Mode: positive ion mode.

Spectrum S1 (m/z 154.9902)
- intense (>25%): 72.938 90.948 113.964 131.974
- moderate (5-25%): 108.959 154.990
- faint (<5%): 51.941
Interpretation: Likely inorganic or metal-containing ion. (p = 0.80). Eluted at 553 s.

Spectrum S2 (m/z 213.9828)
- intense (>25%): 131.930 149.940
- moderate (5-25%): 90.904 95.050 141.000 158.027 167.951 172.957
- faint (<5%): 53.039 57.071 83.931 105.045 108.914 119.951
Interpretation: Likely inorganic or metal-containing ion. This scan alone may not settle the call. (p = 0.78). Eluted at 552 s.

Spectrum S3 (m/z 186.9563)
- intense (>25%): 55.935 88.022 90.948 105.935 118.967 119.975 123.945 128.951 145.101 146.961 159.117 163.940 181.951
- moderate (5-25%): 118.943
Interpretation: Likely inorganic or metal-containing ion. (p = 0.80). Eluted at 548 s.

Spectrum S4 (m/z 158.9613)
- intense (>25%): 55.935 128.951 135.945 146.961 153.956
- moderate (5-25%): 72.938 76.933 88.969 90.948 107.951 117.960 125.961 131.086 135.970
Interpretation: Likely inorganic or metal-containing ion. (p = 0.80). Eluted at 552 s.

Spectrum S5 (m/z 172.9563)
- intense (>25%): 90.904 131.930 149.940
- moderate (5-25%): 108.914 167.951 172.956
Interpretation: Likely inorganic or metal-containing ion. (p = 0.80). Eluted at 545 s.

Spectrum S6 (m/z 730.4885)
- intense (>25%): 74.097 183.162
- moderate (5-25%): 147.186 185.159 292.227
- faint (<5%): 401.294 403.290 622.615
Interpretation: Tentative formulas, best first: C42H68NO9+ (score 0.56, explains 63%). Top candidate: [M+H]+ of C42H67NO9. Under C42H68NO9+: main product ions: 292.227 C18H30NO2+, 74.097 C4H12N+. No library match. Eluted at 552 s.

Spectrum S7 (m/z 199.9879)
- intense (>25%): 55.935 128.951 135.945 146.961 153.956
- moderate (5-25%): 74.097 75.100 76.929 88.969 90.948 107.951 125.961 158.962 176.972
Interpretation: Likely inorganic or metal-containing ion. (p = 0.80). Eluted at 558 s.

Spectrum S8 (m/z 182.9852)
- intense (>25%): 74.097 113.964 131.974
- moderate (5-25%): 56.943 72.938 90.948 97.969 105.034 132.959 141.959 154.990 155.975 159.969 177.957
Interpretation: Likely inorganic or metal-containing ion. (p = 0.80). Eluted at 554 s.

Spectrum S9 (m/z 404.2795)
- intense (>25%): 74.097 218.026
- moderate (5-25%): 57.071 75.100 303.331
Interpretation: Best ion formula, uncertain: C24H38NO4+. This ion alone may not settle the call. (p = 0.59). Eluted at 557 s.
Annotated peaks: m/z 74.097 C4H12N+ | m/z 57.071 C4H9+

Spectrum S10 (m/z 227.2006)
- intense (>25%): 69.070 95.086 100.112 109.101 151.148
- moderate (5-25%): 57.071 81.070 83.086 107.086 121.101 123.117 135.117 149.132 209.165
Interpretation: Likely formula C14H26O2 ([M+H]+, ion C14H27O2+). (p = 0.88). Eluted at 555 s.
Annotated peaks: m/z 151.148 C11H19+ (loss of C3H8O2) | m/z 149.132 C11H17+ (loss of C3H10O2) | m/z 123.117 C9H15+ | m/z 121.101 C9H13+ | m/z 109.101 C8H13+ | m/z 107.086 C8H11+ | m/z 95.086 C7H11+ | m/z 83.086 C6H11+ | m/z 81.070 C6H9+ | m/z 69.070 C5H9+ | m/z 57.071 C4H9+

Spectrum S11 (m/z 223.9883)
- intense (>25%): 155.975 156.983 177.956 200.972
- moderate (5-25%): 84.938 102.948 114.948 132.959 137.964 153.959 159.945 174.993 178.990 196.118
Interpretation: Likely inorganic or metal-containing ion. (p = 0.80). Eluted at 553 s.

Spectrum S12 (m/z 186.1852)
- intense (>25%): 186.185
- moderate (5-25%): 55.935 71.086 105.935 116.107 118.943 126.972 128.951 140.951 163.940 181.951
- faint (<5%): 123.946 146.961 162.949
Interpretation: Likely formula C11H23NO ([M+H]+, ion C11H24NO+). Eluted at 543 s.

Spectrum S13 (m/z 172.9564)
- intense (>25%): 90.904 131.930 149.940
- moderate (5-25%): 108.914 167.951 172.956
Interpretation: Likely inorganic or metal-containing ion. (p = 0.80). Eluted at 561 s.

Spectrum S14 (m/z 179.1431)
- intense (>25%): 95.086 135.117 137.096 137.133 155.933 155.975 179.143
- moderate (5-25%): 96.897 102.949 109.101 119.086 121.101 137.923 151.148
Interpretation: Likely formula C12H18O ([M+H]+, ion C12H19O+). (p = 0.81). Eluted at 556 s.
Annotated peaks: m/z 179.143 C12H19O+ (precursor) | m/z 151.148 C11H19+ (loss of CO) | m/z 137.133 C10H17+ (loss of C2H2O) | m/z 137.096 C9H13O+ (loss of C3H6) | m/z 135.117 C10H15+ (loss of C2H4O) | m/z 121.101 C9H13+ (loss of C3H6O) | m/z 119.086 C9H11+ (loss of C3H8O) | m/z 109.101 C8H13+ (loss of C4H6O) | m/z 95.086 C7H11+ (loss of C5H8O)

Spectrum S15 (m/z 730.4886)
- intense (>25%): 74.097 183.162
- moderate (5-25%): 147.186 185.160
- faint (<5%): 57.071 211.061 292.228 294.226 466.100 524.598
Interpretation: By mass alone: 74.097 C4H12N+. Tentative formulas, best first: C42H68NO9+ (score 0.44, explains 61%). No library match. Eluted at 546 s.

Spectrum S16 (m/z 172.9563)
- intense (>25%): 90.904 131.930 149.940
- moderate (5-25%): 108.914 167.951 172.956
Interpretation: Likely inorganic or metal-containing ion. (p = 0.80). Eluted at 550 s.

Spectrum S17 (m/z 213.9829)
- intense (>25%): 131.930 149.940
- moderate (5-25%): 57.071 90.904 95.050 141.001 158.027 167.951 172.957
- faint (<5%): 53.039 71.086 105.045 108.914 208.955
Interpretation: Likely inorganic or metal-containing ion. This scan alone may not settle the call. (p = 0.78). Eluted at 562 s.

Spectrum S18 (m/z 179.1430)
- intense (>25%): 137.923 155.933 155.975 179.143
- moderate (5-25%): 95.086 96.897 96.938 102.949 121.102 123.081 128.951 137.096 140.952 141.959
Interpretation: Ion formula C12H19O+; adduct and structure open. This scan alone may not settle the call. Eluted at 542 s.

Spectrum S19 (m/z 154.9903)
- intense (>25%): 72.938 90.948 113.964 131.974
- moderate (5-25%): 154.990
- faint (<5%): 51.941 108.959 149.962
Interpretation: Likely inorganic or metal-containing ion. (p = 0.80). Eluted at 559 s.

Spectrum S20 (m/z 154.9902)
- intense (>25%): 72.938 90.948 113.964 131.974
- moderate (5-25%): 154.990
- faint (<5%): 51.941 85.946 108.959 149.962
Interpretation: Likely inorganic or metal-containing ion. (p = 0.80). Eluted at 542 s.

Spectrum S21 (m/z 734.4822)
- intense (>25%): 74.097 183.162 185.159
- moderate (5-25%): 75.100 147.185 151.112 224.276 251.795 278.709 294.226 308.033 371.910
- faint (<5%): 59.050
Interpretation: By mass alone: 151.112 C10H15O+, 74.097 C4H12N+. No confident formula. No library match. Eluted at 558 s.

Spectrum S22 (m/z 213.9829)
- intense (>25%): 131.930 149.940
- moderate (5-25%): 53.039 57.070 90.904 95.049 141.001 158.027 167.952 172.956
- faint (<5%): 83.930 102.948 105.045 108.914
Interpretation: Likely inorganic or metal-containing ion. This scan alone may not settle the call. (p = 0.78). Eluted at 546 s.

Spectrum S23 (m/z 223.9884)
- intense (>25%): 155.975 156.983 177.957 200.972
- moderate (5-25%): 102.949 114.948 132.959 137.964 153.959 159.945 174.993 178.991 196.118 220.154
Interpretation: Likely inorganic or metal-containing ion. (p = 0.80). Eluted at 559 s.

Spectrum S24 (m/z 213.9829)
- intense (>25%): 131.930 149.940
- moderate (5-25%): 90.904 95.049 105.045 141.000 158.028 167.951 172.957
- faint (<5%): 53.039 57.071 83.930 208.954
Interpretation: Likely inorganic or metal-containing ion. This scan alone may not settle the call. (p = 0.78). Eluted at 557 s.

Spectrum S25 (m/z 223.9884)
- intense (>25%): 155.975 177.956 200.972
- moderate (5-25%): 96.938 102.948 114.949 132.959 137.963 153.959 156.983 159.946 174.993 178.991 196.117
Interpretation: Likely inorganic or metal-containing ion. (p = 0.80). Eluted at 547 s.

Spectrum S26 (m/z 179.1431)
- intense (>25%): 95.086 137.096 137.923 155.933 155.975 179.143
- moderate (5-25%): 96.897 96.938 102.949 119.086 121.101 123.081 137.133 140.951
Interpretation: Ion formula C12H19O+; adduct and structure open. This scan alone may not settle the call. Eluted at 562 s.

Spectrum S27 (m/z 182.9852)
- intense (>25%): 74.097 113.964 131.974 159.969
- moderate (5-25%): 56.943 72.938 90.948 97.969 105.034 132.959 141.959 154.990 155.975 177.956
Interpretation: Likely inorganic or metal-containing ion. (p = 0.80). Eluted at 562 s.

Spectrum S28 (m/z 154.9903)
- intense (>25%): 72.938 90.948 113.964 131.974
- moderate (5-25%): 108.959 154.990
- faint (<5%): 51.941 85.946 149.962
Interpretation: Likely inorganic or metal-containing ion. (p = 0.80). Eluted at 548 s.

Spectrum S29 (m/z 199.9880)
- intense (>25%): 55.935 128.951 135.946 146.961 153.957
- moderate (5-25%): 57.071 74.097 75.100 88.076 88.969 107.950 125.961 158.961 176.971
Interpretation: Likely inorganic or metal-containing ion. (p = 0.80). Eluted at 545 s.

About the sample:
Source given for the study: environmental samples
Mass spectrometer: Q Exactive
This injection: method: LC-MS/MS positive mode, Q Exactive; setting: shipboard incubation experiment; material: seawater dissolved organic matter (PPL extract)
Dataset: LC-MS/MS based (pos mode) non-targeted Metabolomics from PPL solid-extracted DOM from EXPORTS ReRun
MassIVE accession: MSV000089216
